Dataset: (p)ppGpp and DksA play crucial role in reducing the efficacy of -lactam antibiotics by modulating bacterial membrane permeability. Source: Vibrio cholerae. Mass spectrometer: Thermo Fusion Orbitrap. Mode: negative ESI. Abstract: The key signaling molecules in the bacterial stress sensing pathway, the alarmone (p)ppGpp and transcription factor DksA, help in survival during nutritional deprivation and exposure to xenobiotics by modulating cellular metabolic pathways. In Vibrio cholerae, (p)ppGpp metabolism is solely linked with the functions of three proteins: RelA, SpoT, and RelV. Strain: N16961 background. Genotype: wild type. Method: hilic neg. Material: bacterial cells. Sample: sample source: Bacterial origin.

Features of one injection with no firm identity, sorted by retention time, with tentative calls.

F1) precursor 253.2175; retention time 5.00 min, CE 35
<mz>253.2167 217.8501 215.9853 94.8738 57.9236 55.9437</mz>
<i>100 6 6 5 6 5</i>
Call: Ion formula probably C16H29O2-.

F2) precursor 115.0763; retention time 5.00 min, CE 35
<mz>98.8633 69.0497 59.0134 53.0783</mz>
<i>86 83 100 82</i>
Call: Ion formula C6H11O2-; adduct and structure open. A better scan would help confirm this. Some main peaks are unassigned, so the spectrum may be mixed.

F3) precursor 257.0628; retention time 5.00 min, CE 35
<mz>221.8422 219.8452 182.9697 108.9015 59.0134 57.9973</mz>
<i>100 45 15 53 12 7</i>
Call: Likely inorganic or metal-containing ion. Confidence 0.80.

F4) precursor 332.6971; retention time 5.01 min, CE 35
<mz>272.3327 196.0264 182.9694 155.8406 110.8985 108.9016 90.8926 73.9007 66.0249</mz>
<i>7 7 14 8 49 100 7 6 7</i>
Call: Likely inorganic or metal-containing ion. A better scan would help confirm this. Confidence 0.78.

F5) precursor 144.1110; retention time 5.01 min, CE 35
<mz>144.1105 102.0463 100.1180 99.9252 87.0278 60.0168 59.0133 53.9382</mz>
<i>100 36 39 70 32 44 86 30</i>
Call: Ion formula probably C8H15O2-. What was isolated is the M+1 isotope of that ion.

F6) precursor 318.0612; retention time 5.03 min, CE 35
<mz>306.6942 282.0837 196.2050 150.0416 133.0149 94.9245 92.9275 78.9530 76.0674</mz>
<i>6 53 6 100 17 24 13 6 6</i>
<assignment>"" "C10H12N5O5- (HCl lost)" "" "C5H4N5O- (C5H9ClO4 lost)" "" "" "" "" ""</assignment>
Call: Likely Guanosine, Nc1nc2c(ncn2C2OC(CO)C(O)C2O)c(=O)[nH]1 (C10H13N5O5, [M+Cl]-). Class: Purine nucleosides. Confidence 0.85.
Structure candidates for C10H13N5O5 [M+Cl]-, most likely first: Guanosine, Nc1nc2c(ncn2C2OC(CO)C(O)C2O)c(=O)[nH]1 85%; none of these 15%

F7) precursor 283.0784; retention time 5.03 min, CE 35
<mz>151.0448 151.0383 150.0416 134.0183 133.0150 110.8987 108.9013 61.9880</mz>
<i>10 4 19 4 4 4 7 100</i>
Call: Ranked ion formulas (unconfirmed): C8H15N2O9- 0.42. The spectrum may be mixed.

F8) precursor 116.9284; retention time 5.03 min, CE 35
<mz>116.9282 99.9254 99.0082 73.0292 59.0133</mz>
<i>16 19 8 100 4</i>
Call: Unknown. The spectrum may be mixed.

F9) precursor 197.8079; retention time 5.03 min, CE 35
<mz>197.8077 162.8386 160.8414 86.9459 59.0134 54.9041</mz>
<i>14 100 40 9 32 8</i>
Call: Likely inorganic or metal-containing ion. Confidence 0.80.

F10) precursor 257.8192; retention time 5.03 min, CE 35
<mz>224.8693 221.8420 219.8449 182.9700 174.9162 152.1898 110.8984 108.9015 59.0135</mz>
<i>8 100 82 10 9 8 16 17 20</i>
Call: Likely inorganic or metal-containing ion. Confidence 0.80. The spectrum may be mixed.

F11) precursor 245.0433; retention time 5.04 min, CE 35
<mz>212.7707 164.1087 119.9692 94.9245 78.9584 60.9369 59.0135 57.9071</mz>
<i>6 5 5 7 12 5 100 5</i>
<assignment>"" "" "" "" "O3P- (C6H14O5 lost)" "" "C2H3O2- (C4H11O6P lost)" ""</assignment>
Call: Tentatively glycero-3-phospho-(1'-glycerol), O=P(O)(OCC(O)CO)OCC(O)CO (C6H15O8P, [M-H]-). A better scan would help confirm this. Confidence 0.53.
Structure candidates for C6H15O8P [M-H]-, most likely first: glycero-3-phospho-(1'-glycerol), O=P(O)(OCC(O)CO)OCC(O)CO 53%; none of these 47%

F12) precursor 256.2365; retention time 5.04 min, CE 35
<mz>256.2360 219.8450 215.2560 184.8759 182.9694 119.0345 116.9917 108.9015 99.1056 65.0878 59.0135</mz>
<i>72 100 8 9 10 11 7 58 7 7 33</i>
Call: Ion formula C16H31O2-; adduct and structure open. What was isolated is the M+1 isotope of that ion. The spectrum may be mixed.

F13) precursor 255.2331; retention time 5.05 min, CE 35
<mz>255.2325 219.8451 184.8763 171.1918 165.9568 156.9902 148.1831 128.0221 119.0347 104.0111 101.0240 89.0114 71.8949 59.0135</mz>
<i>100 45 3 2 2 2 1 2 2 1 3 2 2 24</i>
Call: Ion C16H31O2-, likely [M-H]- of C16H32O2; structure open.

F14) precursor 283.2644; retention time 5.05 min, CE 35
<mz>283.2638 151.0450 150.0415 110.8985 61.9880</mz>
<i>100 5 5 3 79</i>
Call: Ion formula C18H35O2-; adduct and structure open.

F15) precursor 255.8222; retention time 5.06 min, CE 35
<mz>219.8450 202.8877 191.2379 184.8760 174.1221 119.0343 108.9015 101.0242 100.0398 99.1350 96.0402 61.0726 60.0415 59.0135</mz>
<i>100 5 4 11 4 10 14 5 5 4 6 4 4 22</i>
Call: Likely inorganic or metal-containing ion. A better scan would help confirm this. Confidence 0.78. The spectrum may be mixed.

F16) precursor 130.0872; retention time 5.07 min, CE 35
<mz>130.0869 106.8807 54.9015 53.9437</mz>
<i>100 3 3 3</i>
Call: Ion formula probably C6H12NO2-. A better scan would help confirm this.

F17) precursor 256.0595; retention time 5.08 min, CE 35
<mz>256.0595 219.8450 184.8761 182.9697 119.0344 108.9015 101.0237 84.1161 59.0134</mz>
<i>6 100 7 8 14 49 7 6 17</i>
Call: Ion formula probably C8H15ClNO6-. This ion alone may not settle the call.

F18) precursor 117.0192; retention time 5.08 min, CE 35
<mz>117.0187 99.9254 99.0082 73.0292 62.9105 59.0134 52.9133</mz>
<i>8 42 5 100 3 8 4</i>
<assignment>"precursor" "" "C4H3O3- (H2O lost)" "C3H5O2- (CO2 lost)" "" "C2H3O2- acetate or sugar cross-ring ion" ""</assignment>
Call: Likely Succinic acid, O=C(O)CCC(=O)O (C4H6O4, [M-H]-). Confidence 0.75.
Structure candidates for C4H6O4 [M-H]-, most likely first: Succinic acid, O=C(O)CCC(=O)O 75%; none of these 25%

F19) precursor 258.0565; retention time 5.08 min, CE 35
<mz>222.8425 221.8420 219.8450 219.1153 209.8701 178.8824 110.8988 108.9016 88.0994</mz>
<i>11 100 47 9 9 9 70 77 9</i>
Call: Likely inorganic or metal-containing ion. Confidence 0.80.

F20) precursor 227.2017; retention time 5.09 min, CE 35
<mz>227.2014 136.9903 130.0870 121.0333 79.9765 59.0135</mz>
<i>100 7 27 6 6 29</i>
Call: Ion C14H27O2-, likely [M-H]- of C14H28O2; structure open.

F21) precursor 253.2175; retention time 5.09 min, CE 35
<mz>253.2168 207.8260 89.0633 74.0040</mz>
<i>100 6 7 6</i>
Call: Ion formula probably C16H29O2-.

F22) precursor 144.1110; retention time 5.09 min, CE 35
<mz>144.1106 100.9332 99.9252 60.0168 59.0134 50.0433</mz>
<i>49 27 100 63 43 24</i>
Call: Ion formula probably C8H15O2-. What was isolated is the M+1 isotope of that ion.

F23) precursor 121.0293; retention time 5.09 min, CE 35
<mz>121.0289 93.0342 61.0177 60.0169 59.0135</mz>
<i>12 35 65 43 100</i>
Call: Ion C7H5O2-, likely [M-H]- of C7H6O2; structure open.

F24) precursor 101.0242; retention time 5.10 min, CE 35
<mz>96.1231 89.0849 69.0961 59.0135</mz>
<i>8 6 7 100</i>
<assignment>"" "" "" "C2H3O2- (C2H2O lost)"</assignment>
Call: Ion formula probably C4H5O3-. Confidence 0.64.

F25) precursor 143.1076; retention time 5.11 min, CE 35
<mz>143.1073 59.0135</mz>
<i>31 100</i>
<assignment>"precursor" "C2H3O2- (C6H12 lost)"</assignment>
Call: Ion C8H15O2-, likely [M-H]- of C8H16O2; structure open. Confidence 0.73.
Structure candidates for C8H16O2 [M-H]-, most likely first: Hexyl acetate, CCCCCCOC(C)=O 25%; none of these 75%

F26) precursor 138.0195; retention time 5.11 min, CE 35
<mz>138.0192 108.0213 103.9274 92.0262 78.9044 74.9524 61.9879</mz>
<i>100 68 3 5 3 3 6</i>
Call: Ion C6H4NO3-, likely [M-H]- of C6H5NO3; structure open.

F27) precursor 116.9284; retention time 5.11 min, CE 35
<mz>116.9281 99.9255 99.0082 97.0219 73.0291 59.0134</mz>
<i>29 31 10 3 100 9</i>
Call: Unknown. The spectrum may be mixed.

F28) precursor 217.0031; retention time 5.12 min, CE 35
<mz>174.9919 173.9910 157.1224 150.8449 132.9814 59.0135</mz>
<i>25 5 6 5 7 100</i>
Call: Precursor loses C2H2O to 174.9919.

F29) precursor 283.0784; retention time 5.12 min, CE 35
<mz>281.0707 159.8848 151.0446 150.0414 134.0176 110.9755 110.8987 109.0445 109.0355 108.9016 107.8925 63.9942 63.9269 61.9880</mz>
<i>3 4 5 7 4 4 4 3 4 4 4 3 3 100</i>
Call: Ranked ion formulas (unconfirmed): C8H15N2O9- 0.56. The spectrum may be mixed.
